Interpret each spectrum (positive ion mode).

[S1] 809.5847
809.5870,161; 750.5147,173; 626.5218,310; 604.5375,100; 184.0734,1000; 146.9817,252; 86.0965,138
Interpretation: Best ion formula, uncertain: C44H84NNaO8P+. What was isolated is the M+1 isotope of that ion.

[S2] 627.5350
627.5323,523 C41H71O4+ precursor; 476.1176,104; 341.3063,1000 C21H41O3+; 147.1173,83 C11H15+; 133.1009,89 C10H13+; 121.1014,119 C9H13+; 109.1011,99 C8H13+; 97.1011,80 C7H13+; 95.0855,187 C7H11+; 93.0698,90 C7H9+; 91.0544,135 C7H7+; 85.1013,99 C6H13+; 81.0699,122 C6H9+; 79.0543,83 C6H7+; 71.0853,142 C5H11+; 58.9392,93; 57.0702,176 C4H9+
Interpretation: C41H71O4+; most likely C41H72O5 as [M+H-H2O]+. No structure assigned.

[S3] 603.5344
603.5341,1000 C39H71O4+ precursor; 265.2535,149 C18H33O+; 262.8740,89; 194.8201,76; 151.1479,83 C11H19+; 103.8562,74; 97.1013,148 C7H13+; 95.0854,128 C7H11+; 83.0856,120 C6H11+; 81.0699,138 C6H9+; 69.0702,79 C5H9+
Interpretation: Best ion formula, uncertain: C39H71O4+.

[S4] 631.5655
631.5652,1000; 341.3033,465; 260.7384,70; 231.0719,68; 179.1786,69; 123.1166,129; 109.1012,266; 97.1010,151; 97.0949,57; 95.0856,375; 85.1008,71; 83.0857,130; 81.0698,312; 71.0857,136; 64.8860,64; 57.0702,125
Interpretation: By mass alone: 123.1166 C9H15+, 109.1012 C8H13+, 97.1010 C7H13+, 95.0856 C7H11+, 85.1008 C6H13+, 83.0857 C6H11+, 81.0698 C6H9+, 71.0857 C5H11+, 57.0702 C4H9+. No confident formula. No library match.

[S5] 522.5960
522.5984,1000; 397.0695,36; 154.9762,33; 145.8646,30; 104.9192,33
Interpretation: Likely inorganic or metal-containing ion.

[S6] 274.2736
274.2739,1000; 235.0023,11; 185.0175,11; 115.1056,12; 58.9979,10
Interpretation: Best ion formula, uncertain: C16H36NO2+.

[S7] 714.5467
616.7895,107; 339.2900,512 C21H39O3+; 337.2752,239 C21H37O3+; 325.2742,1000 C20H37O3+; 126.9168,96
Interpretation: Best ion formula, uncertain: C40H77NO7P+. A better scan would help confirm this.

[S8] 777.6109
186.0776,214; 185.0770,336; 184.0734,1000 C5H15NO4P+; 116.1434,233 C7H18N+
Interpretation: Best ion formula, uncertain: C42H86N2O8P+. This ion alone may not settle the call.

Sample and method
Organism: Homo sapiens
Mass spectrometer: Thermo Q Exactive Orbitrap
Preparation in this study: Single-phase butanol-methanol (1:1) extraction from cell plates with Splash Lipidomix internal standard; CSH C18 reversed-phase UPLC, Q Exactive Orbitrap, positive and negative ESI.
Extract: butanol-methanol (1:1)
Material: LNCaP AI cells
Method: positive polarity, reversed-phase C18
Strain: LNCaP AI
Run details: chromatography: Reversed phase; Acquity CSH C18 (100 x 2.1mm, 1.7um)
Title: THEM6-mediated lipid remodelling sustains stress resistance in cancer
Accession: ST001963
